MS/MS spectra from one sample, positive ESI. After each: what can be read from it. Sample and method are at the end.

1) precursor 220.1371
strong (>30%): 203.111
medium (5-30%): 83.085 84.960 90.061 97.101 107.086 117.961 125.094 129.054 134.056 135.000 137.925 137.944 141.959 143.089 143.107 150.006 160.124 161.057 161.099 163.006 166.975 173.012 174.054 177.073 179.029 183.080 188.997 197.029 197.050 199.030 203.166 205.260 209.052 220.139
Tentative composition C10H22NO2S+. A better scan would help confirm this. Some main peaks are unassigned, so the spectrum may be mixed. RT 3.6 min.

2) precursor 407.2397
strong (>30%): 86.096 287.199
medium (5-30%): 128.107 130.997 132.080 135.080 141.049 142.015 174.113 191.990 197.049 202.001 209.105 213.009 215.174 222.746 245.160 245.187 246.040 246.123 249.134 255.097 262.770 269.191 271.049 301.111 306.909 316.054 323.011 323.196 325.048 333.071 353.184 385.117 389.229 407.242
Losses from the precursor: C6H10O5 to 245.187. Low-mass fragments fit 174.113 C8H16NO3+, 128.107 C7H14NO+. RT 3.5 min.

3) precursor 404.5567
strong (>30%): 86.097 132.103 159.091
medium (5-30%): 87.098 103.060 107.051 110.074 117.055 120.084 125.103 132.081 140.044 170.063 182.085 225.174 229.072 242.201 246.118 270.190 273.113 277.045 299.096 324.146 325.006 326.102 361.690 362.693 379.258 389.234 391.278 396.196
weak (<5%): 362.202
Low-mass fragments fit 159.091 C10H11N2+, 132.081 C9H10N+, 117.055 C5H9O3+, 86.097 C5H12N+. Often a marker: 159.091 (tryptophan immonium), 86.097 (leucine or isoleucine immonium); isomers are possible. RT 3.6 min.

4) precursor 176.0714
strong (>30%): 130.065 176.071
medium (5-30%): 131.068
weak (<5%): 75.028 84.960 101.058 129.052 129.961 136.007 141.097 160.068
Likely formula C10H9NO2 ([M+H]+, ion C10H10NO2+). A better scan would help confirm this. (p = 0.90). RT 3.5 min.
Peak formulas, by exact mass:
m/z 130.065 C9H8N+ (loss of CH2O2)
m/z 176.071 precursor

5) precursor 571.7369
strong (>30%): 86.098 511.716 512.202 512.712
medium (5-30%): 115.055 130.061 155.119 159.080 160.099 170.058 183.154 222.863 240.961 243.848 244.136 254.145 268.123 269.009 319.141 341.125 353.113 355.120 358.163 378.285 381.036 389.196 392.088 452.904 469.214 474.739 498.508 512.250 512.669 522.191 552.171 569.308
Losses from the precursor: C2H4O2 to 511.716. Low-mass fragments fit 115.055 C9H7+. RT 3.8 min.

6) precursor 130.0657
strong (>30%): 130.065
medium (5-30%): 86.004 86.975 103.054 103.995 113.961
Tentative composition C9H8N+. A better scan would help confirm this. RT 3.5 min.

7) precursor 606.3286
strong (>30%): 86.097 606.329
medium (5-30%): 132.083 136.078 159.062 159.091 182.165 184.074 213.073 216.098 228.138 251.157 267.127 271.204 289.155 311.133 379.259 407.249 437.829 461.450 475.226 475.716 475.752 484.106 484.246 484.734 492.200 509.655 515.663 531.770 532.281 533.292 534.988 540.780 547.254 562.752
Losses from the precursor: C3H9N to 547.254. Low-mass fragments fit 159.091 C10H11N2+. Often a marker: 159.091 (tryptophan immonium); isomers are possible. RT 3.6 min.

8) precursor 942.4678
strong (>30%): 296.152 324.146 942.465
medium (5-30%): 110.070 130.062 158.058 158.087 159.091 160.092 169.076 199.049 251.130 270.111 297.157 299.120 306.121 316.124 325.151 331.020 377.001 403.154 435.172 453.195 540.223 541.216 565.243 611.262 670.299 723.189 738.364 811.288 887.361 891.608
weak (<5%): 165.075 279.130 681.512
Tentative composition C43H64N11O13+. (p = 0.53). RT 3.5 min.
Peak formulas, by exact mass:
m/z 159.091 C10H11N2+
m/z 165.075 C6H13O5+
m/z 169.076 C11H9N2+
m/z 199.049 C9H5N5O+•
m/z 251.130 C15H15N4+
m/z 270.111 C12H12N7O+
m/z 279.130 C9H19N4O6+
m/z 296.152 C16H18N5O+
m/z 299.120 C8H19N4O8+
m/z 316.124 C10H22NO10+
m/z 324.146 C17H18N5O2+
m/z 670.299 C34H44N3O11+
m/z 738.364 C40H48N7O7+
m/z 942.465 precursor
Ranked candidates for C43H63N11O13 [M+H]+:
CC(C)CC(NC(=O)C(CC(C)C)NC(=O)C(CO)NC(=O)C(C)NC(=O)C(CO)NC(=O)C(CCC(=O)O)NC(=O)C(Cc1c[nH]c2ccccc12)NC(=O)C(N)Cc1cnc[nH]1)C(=O)O 0.32
not listed 0.68

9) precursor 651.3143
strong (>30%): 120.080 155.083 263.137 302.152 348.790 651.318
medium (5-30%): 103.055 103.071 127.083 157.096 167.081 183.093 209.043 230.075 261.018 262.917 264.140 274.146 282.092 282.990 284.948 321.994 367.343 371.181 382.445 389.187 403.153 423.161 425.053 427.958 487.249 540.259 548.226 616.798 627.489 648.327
Tentative composition C33H43N6O8+. RT 3.8 min.

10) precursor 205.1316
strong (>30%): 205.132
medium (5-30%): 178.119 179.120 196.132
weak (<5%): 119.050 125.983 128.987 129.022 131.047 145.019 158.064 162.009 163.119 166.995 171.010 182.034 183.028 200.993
Ion formula C10H18N2NaO+; adduct and structure open. A better scan would help confirm this. RT 3.8 min.

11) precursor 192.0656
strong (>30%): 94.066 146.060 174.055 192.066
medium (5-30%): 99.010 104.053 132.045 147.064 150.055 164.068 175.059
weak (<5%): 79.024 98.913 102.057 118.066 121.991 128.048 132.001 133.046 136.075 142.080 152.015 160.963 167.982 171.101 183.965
Likely formula C10H9NO3 ([M+H]+, ion C10H10NO3+). (p = 0.86). RT 3.6 min.
Peak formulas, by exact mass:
m/z 94.066 C6H8N+ (loss of C4H2O3)
m/z 132.045 C8H6NO+ (loss of C2H4O2)
m/z 146.060 C9H8NO+ (loss of CH2O2)
m/z 150.055 C8H8NO2+ (loss of C2H2O)
m/z 174.055 C10H8NO2+ (loss of H2O)
m/z 192.066 precursor

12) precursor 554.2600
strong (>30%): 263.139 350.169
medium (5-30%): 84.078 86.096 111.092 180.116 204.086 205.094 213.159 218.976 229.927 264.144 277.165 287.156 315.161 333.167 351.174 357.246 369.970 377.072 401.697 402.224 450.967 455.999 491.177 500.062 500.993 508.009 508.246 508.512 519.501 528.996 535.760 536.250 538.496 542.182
Ion formula C28H36N5O7+; adduct and structure open. A better scan would help confirm this. RT 3.7 min.

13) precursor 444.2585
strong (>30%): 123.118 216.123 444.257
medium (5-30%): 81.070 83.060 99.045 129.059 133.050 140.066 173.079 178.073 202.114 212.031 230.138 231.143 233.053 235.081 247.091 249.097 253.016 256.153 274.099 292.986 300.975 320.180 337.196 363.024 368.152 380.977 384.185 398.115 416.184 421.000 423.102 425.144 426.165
Low-mass fragments fit 133.050 C5H9O4+, 99.045 C5H7O2+, 83.060 C4H7N2+, 81.070 C6H9+. RT 3.9 min.

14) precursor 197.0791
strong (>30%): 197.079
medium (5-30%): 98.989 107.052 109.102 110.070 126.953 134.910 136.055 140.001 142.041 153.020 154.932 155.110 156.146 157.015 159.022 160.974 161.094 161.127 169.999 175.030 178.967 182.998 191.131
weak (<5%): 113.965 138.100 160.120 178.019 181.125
Tentative composition C8H14NaO4+. This ion alone may not settle the call. RT 3.9 min.

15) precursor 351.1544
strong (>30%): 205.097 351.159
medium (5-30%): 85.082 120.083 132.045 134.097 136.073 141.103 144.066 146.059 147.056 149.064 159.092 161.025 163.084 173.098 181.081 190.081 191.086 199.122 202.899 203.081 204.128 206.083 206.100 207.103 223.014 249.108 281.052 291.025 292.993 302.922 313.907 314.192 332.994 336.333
Losses from the precursor: C6H10O4 to 205.097. Low-mass fragments fit 159.092 C10H11N2+, 144.066 C6H10NO3+, 134.097 C9H12N+. Often a marker: 159.092 (tryptophan immonium); isomers are possible. RT 3.6 min.

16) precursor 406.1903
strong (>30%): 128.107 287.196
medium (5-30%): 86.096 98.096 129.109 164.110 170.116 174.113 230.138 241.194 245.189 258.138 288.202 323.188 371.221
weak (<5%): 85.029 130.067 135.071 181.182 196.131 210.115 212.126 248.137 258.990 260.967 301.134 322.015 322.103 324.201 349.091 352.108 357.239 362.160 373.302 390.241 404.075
Low-mass fragments fit 174.113 C8H16NO3+, 128.107 C7H14NO+, 86.096 C5H12N+. Often a marker: 86.096 (leucine or isoleucine immonium); isomers are possible. RT 3.5 min.

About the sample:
Organism: Homo sapiens
Instrument: maXis 4G
Preparation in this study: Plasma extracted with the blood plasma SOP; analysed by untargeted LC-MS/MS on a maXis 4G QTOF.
Run details: clinical group: healthy; material: blood plasma
Dataset: Nobel twin study blood plasma
